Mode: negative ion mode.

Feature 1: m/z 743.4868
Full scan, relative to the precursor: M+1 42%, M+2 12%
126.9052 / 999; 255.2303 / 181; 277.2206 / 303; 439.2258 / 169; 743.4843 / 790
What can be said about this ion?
Composition C40H72O10P-; not identified further. Some main peaks are unassigned, so the spectrum may be mixed. Elutes at 9.8 min.

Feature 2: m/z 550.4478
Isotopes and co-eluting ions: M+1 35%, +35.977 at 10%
310.2382 / 999 [C18H32NO3-]; 311.2411 / 115; 311.2458 / 118; 531.3740 / 106; 533.3511 / 223; 534.3508 / 118
What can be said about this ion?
[M-H]- of C33H61NO5; a weak lead is CC(C)CCCCCCCC=CCCC(=O)OC(CCCCCCCCCCC(C)C)CC(=O)NCC(=O)O or something close to it. Class: Carboxylic acids and derivatives. Elutes at 10.2 min.
Possible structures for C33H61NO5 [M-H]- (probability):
- 50% CC(C)CCCCCCCC=CCCC(=O)OC(CCCCCCCCCCC(C)C)CC(=O)NCC(=O)O
- 15% 2-[8-[(Z)-pentadec-9-enoyl]oxyhexadecanoylamino]acetic acid, CCCCCC=CCCCCCCCC(=O)OC(CCCCCCCC)CCCCCCC(=O)NCC(=O)O
- 35% something else

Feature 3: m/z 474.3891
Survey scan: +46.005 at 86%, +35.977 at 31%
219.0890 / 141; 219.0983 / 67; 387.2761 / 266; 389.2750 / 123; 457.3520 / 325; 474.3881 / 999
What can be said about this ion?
Ion formula probably C27H53O6-. What was isolated is the M+1 isotope of that ion. Elutes at 10.8 min.

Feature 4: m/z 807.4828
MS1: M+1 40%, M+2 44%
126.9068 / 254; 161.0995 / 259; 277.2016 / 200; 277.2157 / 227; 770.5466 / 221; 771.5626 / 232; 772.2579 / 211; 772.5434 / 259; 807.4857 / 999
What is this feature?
Ion formula probably C44H72O11P-. Some main peaks are unassigned, so the spectrum may be mixed. Elutes at 10.9 min.

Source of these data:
Species: Asparagopsis taxiformis
Instrument: Bruker timsTOF
Study design: Seasonal survey of the red alga Asparagopsis taxiformis at Mediterranean sites, linking metabolite profiles to season and seawater temperature. Extracts of gametophytes were separated into crude and vacuum liquid chromatography fractions and profiled by LC-MS/MS.
Sampling year: 2022
Material: gametophyte thalli
Time: Spring
Extract: crude extract
Data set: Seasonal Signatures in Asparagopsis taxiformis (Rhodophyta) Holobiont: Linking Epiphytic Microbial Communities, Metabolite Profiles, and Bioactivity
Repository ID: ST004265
